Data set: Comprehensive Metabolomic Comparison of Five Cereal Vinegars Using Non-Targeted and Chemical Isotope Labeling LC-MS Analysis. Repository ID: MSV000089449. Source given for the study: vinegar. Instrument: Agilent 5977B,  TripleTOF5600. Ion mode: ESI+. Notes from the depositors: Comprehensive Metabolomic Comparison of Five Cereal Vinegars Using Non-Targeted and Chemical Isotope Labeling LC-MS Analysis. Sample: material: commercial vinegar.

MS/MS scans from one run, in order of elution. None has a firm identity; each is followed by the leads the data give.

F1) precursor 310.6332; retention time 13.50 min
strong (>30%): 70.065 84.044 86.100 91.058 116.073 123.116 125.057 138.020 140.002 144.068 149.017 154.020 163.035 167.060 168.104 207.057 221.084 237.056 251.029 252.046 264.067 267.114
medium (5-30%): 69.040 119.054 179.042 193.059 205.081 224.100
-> By mass alone: 84.044 C4H6NO+, 70.065 C4H8N+. Possible markers: 84.044 (glutamate or glutamine fragment), 70.065 (proline immonium).

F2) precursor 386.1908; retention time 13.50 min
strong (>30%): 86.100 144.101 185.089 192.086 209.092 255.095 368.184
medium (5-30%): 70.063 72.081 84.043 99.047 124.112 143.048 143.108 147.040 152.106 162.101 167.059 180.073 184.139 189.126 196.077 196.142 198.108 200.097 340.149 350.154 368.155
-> Losses from the precursor: C2H6O to 340.149. By mass alone: 143.108 C8H15O2+, 124.112 C8H14N+, 72.081 C4H10N+.

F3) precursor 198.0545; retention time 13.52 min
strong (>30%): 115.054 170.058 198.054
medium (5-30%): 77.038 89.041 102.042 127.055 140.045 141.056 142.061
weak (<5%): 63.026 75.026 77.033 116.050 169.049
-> By mass alone: 127.055 C10H7+, 115.054 C9H7+.

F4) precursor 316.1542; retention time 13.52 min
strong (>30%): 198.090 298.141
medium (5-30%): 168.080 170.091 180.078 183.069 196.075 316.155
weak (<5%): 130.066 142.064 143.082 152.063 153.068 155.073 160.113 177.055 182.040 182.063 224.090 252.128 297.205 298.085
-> C18H22NO4+; most likely C18H21NO4 as [M+H]+. No structure assigned. Estimated probability 0.76.
Assigned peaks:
316.155 precursor
198.090 C13H12NO+
196.075 C13H10NO+
168.080 C12H10N+

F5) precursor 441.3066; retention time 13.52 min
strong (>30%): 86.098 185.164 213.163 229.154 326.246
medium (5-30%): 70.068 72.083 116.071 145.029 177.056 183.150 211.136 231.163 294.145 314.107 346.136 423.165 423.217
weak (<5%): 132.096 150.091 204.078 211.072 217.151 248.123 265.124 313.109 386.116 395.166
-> C22H41N4O5+; most likely C22H40N4O5 as [M+H]+. No structure assigned. Estimated probability 0.74.
Assigned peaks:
229.154 C11H21N2O3+
213.163 C16H21+
211.072 C9H11N2O4+
185.164 C10H21N2O+
183.150 C10H19N2O+
177.056 C10H9O3+
150.091 C9H12NO+
145.029 C9H5O2+
116.071 C5H10NO2+

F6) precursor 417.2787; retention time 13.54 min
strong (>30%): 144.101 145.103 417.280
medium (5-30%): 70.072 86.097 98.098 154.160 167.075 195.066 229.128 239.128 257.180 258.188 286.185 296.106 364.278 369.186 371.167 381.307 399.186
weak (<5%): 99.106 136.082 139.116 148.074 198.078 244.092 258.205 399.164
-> By mass alone: 154.160 C10H20N+, 98.098 C6H12N+, 86.097 C5H12N+. Possible markers: 86.097 (leucine or isoleucine immonium).

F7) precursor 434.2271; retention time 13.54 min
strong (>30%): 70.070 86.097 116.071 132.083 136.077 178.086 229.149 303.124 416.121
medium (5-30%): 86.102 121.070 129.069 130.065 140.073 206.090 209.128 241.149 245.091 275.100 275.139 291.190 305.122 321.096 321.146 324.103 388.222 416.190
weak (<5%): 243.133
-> C22H32N3O6+; most likely C22H31N3O6 as [M+H]+. No structure assigned. Estimated probability 0.76.
Assigned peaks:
388.222 C21H30N3O4+ loss of CH2O2
321.146 C16H21N2O5+
303.124 C17H19O5+
291.190 C13H27N2O5+
275.139 C15H19N2O3+
245.091 C13H13N2O3+
243.133 C11H19N2O4+
209.128 C11H17N2O2+
178.086 C10H12NO2+
136.077 C8H10NO+
130.065 C9H8N+
129.069 C10H9+
116.071 C5H10NO2+
86.097 C5H12N+

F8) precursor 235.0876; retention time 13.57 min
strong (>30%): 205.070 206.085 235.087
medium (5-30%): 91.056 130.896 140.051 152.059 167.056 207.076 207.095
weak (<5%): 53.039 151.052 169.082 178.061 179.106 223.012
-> Tentative composition C15H11N2O+. The call may need more than this one scan.

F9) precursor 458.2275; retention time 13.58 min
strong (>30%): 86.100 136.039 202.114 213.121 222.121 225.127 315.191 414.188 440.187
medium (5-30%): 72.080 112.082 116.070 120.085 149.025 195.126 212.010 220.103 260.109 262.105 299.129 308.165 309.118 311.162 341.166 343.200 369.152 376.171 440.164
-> By mass alone: 116.070 C5H10NO2+, 72.080 C4H10N+.

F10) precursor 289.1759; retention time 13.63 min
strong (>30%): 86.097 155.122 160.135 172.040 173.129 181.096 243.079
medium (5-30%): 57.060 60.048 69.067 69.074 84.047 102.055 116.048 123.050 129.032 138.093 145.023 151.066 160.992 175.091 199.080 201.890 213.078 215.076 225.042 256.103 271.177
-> Losses from the precursor: C5H7NO3 to 160.135, C8H13NO5 to 86.097. By mass alone: 102.055 C4H8NO2+, 86.097 C5H12N+. Possible markers: 86.097 (leucine or isoleucine immonium).

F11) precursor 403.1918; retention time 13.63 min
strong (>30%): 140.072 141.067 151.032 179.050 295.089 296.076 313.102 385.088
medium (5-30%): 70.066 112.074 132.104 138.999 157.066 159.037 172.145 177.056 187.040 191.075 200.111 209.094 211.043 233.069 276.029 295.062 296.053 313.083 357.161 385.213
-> By mass alone: 140.072 C7H10NO2+, 70.066 C4H8N+. Possible markers: 70.066 (proline immonium).

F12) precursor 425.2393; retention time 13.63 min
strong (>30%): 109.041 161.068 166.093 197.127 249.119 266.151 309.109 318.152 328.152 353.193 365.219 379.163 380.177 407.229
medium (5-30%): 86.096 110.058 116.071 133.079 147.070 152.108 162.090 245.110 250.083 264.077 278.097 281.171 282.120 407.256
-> Losses from the precursor: H2O to 407.229, C2H4O2 to 365.219. By mass alone: 152.108 C9H14NO+, 116.071 C5H10NO2+, 86.096 C5H12N+. Possible markers: 86.096 (leucine or isoleucine immonium).

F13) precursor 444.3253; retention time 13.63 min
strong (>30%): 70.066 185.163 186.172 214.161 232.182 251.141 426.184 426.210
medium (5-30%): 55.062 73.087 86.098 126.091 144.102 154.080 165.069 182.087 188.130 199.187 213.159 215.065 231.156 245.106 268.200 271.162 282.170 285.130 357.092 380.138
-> By mass alone: 86.098 C5H12N+, 70.066 C4H8N+. Possible markers: 86.098 (leucine or isoleucine immonium), 70.066 (proline immonium).

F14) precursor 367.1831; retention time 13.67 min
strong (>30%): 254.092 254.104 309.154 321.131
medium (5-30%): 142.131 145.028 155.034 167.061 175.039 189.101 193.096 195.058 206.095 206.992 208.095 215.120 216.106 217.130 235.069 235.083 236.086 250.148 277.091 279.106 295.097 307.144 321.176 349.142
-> Tentative composition C16H28N2NaO6+. Another ion of the same compound would help confirm this. Estimated probability 0.78.
Assigned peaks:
321.131 C15H22NaO6+ loss of CH6N2
254.104 C12H16NO5+
235.069 C9H12N2NaO4+
217.130 C11H18N2NaO+
215.120 C13H15N2O+
208.095 C9H15NNaO3+
193.096 C10H13N2O2+
175.039 C10H7O3+
167.061 C11H7N2+
155.034 C7H7O4+
145.028 C9H5O2+

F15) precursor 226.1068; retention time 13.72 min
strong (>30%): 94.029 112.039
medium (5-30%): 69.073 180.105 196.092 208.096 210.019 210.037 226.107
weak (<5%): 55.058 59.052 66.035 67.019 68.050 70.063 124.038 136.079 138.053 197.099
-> Tentative composition C11H16NO4+. The call may need more than this one scan. Estimated probability 0.59.
Assigned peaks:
226.107 precursor
208.096 C11H14NO3+ loss of H2O
112.039 C5H6NO2+
94.029 C5H4NO+
